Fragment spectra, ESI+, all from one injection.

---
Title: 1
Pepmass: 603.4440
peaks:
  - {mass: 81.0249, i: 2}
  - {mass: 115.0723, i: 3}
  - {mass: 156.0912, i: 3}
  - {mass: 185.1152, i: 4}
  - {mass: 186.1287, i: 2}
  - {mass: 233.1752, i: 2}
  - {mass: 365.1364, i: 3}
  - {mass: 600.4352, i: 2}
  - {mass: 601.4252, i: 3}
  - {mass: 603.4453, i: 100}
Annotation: The ion is C31H64NaO9+. This ion alone may not settle the call. Retention time: 5.5 min.

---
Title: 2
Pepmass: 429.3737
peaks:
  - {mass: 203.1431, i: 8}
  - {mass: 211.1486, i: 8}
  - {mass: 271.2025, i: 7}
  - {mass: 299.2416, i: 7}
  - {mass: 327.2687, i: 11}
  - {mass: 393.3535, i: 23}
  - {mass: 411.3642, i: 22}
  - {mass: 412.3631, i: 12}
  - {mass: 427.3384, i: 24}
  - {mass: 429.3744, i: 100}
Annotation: Ion formula probably C29H49O2+. Retention time: 5.5 min.

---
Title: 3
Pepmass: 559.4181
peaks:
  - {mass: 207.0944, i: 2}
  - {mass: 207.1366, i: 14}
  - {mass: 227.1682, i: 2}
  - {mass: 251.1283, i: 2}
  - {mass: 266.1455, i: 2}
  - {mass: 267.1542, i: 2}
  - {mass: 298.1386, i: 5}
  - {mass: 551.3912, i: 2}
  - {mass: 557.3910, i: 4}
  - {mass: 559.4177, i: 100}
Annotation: The ion is C29H60NaO8+. This ion alone may not settle the call. Retention time: 5.5 min.

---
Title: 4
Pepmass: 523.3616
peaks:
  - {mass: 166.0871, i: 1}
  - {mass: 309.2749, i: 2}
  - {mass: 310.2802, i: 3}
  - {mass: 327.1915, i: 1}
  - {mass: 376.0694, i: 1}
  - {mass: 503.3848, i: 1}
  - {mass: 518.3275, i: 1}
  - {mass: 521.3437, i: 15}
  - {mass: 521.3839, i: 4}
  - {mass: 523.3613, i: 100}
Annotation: Ion formula probably C28H52NaO7+. This scan alone may not settle the call. Retention time: 5.5 min.

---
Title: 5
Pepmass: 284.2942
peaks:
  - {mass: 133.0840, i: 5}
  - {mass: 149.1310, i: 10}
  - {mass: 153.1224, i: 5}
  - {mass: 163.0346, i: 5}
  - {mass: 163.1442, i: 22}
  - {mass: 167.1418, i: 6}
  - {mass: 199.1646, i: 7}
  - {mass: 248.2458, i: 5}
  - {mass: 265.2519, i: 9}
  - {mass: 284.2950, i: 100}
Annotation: Ion formula probably C18H38NO+. Retention time: 5.5 min.

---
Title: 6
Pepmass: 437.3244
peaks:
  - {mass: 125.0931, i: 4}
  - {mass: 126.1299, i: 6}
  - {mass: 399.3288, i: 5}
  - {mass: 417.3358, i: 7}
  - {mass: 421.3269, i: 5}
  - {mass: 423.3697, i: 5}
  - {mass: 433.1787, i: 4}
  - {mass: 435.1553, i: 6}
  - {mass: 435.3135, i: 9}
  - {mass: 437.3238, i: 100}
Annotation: Ion formula probably C24H46NaO5+. This ion alone may not settle the call. Retention time: 5.6 min.

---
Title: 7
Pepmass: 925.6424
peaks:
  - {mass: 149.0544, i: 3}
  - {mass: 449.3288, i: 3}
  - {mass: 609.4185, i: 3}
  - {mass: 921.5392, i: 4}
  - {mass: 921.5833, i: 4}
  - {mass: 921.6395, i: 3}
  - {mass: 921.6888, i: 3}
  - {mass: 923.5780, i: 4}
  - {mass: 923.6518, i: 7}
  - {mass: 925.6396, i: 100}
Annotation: Ion formula probably C46H94NaO16+. This ion alone may not settle the call. Retention time: 5.6 min.

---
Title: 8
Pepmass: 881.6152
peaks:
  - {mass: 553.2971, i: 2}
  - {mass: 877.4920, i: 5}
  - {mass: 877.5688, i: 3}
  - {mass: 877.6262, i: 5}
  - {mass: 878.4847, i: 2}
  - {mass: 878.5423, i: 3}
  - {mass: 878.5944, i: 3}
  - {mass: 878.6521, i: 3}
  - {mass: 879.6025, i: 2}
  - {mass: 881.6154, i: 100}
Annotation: Ion formula probably C44H90NaO15+. This ion alone may not settle the call. Retention time: 5.6 min.

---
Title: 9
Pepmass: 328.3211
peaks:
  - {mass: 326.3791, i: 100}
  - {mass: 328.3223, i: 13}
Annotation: Ion formula probably C20H42NO2+. This scan alone may not settle the call. Much of the strong signal is not assigned to this ion. Retention time: 5.6 min.

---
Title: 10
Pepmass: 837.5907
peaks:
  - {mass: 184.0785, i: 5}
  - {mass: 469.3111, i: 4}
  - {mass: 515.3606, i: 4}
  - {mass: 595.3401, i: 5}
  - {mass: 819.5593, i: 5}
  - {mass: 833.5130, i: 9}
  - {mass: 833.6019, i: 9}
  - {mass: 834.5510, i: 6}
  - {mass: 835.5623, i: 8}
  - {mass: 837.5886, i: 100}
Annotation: Ion formula probably C42H86NaO14+. This ion alone may not settle the call. Retention time: 5.6 min.

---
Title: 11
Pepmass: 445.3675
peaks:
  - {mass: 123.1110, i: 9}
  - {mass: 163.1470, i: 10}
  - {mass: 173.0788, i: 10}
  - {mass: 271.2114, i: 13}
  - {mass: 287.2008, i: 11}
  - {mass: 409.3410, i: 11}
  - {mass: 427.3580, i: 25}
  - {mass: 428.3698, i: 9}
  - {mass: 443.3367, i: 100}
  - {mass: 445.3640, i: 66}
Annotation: The ion is C29H49O3+. This scan alone may not settle the call. Retention time: 5.6 min.

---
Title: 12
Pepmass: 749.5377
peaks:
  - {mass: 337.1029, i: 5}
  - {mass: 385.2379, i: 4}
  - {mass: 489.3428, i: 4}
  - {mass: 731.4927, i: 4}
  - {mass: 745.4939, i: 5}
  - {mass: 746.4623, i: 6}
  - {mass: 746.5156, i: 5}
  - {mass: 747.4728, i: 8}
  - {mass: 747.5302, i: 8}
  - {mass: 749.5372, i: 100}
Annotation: Ion formula probably C38H78NaO12+. This ion alone may not settle the call. Retention time: 5.6 min.

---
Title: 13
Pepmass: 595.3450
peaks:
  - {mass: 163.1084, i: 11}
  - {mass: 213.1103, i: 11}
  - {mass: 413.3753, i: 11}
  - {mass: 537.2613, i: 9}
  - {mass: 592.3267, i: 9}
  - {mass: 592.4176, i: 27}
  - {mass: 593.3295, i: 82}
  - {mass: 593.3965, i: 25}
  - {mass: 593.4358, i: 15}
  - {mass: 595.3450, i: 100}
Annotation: Ion formula probably C30H52NaO10+. This ion alone may not settle the call. Retention time: 5.6 min.

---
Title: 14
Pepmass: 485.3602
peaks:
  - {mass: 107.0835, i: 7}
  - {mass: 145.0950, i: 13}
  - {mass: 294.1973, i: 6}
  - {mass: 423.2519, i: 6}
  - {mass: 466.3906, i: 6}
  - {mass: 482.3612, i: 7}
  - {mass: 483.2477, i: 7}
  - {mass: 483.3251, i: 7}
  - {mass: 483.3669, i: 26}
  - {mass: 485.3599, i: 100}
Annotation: The ion is C29H50NaO4+. This ion alone may not settle the call. Retention time: 5.6 min.

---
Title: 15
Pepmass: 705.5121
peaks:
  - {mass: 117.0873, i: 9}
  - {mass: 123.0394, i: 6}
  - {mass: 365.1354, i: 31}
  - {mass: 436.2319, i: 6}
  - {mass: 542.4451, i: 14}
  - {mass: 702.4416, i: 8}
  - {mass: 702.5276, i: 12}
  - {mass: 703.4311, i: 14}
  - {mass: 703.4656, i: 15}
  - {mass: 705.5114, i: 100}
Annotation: Ion formula probably C36H74NaO11+. This ion alone may not settle the call. Retention time: 5.6 min.

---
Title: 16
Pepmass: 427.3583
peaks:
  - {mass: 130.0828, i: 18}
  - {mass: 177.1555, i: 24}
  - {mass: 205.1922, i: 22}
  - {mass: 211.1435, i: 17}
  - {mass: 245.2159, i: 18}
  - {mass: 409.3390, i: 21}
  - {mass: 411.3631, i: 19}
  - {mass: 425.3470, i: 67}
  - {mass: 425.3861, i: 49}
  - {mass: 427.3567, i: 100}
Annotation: Ion formula probably C29H47O2+. This scan alone may not settle the call. Much of the strong signal is not assigned to this ion. Retention time: 5.7 min.

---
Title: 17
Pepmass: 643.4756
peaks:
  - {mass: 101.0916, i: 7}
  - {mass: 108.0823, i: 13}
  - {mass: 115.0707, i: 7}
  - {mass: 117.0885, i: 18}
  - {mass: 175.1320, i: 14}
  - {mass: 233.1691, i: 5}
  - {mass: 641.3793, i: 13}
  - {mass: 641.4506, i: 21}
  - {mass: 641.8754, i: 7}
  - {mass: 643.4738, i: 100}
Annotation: Ion formula probably C36H67O9+. This scan alone may not settle the call. Retention time: 5.7 min.

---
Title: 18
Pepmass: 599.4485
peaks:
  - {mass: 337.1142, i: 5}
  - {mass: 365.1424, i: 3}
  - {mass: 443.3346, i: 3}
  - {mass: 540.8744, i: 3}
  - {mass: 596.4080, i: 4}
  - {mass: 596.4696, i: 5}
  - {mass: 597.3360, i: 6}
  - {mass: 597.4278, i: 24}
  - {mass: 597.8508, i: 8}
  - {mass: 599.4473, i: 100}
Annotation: Ion formula probably C32H64NaO8+. This ion alone may not settle the call. Retention time: 5.7 min.

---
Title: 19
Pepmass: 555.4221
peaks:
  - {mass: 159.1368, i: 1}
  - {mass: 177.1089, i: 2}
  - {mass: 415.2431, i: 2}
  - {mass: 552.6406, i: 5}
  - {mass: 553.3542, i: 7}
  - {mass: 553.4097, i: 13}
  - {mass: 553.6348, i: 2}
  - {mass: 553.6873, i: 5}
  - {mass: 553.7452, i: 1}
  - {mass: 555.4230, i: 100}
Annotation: Ion formula probably C30H60NaO7+. This ion alone may not settle the call. Retention time: 5.7 min.

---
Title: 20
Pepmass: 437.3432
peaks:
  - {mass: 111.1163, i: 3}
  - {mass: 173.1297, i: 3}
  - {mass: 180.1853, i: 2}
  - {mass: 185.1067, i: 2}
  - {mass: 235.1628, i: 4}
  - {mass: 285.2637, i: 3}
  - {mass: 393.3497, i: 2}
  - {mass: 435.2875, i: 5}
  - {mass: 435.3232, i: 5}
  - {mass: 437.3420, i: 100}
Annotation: Ion formula probably C30H45O2+. This scan alone may not settle the call. Retention time: 5.7 min.

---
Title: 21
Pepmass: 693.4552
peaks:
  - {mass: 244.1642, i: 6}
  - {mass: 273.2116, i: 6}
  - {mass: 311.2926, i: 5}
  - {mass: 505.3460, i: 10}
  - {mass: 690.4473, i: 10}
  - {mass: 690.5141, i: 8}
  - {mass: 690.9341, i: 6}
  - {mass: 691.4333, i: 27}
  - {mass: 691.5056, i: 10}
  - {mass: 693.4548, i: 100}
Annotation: The ion is C37H66NaO10+. This ion alone may not settle the call. Retention time: 5.8 min.

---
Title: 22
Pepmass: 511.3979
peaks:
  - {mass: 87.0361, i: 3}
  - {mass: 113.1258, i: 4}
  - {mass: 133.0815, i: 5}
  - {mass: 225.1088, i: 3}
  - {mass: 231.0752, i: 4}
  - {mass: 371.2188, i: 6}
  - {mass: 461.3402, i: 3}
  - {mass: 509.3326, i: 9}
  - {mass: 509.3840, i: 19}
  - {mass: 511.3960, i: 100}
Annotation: Ion formula probably C28H56NaO6+. This ion alone may not settle the call. Retention time: 5.8 min.

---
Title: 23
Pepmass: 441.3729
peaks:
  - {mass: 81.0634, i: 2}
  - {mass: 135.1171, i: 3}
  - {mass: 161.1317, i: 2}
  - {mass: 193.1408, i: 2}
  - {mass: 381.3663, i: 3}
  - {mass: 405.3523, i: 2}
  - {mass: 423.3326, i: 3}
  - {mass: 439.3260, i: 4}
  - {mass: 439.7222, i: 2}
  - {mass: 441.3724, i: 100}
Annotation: The ion is C30H49O2+. This scan alone may not settle the call. Retention time: 5.8 min.

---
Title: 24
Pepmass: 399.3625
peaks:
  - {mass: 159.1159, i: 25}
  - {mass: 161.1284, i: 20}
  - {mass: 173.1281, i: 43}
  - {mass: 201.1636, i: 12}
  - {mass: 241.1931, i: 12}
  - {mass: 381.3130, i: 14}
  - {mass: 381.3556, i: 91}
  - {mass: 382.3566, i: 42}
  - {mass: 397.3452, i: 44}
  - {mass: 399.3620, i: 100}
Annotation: Ion formula probably C28H47O+. Retention time: 5.8 min.

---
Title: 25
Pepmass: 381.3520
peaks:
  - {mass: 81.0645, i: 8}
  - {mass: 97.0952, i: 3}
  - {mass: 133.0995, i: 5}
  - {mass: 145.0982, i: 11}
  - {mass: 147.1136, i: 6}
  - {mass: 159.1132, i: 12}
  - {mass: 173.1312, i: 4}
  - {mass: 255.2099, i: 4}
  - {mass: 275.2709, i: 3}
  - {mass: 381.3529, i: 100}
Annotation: The ion is C28H45+. Retention time: 5.8 min.

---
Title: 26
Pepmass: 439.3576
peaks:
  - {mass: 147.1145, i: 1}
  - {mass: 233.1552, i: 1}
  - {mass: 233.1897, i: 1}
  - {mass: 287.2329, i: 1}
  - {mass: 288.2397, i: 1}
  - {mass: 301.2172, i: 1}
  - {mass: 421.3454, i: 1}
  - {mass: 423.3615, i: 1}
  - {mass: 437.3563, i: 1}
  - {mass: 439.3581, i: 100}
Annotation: Ion formula probably C30H47O2+. Retention time: 5.9 min.

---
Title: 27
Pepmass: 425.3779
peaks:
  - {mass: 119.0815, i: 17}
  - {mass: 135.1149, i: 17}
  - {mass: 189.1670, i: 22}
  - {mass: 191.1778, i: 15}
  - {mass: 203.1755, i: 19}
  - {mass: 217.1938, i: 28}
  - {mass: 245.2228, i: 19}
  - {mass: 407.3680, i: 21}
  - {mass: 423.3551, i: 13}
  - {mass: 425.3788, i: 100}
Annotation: Ion formula probably C30H49O+. Retention time: 5.9 min.

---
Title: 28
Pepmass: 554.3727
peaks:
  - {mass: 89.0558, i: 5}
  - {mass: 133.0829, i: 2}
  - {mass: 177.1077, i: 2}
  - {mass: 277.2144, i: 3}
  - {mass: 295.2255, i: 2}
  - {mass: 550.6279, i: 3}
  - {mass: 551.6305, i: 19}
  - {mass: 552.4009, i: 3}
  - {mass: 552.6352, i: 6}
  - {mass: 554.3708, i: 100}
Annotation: Ion formula probably C30H52NO8+. The call may need more than this one scan. Retention time: 5.9 min.

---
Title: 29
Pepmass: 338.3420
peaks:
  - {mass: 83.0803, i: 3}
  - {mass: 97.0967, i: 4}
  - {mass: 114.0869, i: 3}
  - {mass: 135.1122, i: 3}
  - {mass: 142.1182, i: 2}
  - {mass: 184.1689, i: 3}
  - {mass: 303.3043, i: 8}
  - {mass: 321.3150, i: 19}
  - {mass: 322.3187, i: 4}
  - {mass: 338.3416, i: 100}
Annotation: Probably FA 22:1 amide, C22H43NO, as [M+H]+. This scan alone may not settle the call. Retention time: 5.9 min.
Fragment ions: 184.1689 C11H22NO+ (loss of C11H22); 303.3043 C22H39+ (loss of H2O + NH3); 321.3150 C22H41O+ (loss of NH3); 338.3416 C22H44NO+ (precursor)

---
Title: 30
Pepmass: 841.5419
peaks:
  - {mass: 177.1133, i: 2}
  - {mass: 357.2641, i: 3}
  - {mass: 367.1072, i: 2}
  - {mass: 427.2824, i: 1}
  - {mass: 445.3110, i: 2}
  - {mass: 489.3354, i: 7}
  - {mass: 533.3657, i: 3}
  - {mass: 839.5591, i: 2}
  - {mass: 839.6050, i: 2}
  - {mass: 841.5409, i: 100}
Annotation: Formula: undetermined. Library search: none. Retention time: 6.0 min.

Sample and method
Organism or sample type: Homo sapiens
Acquired on: maXis
Material: skin
Clinical group: healthy
Title: DrugMetabolism
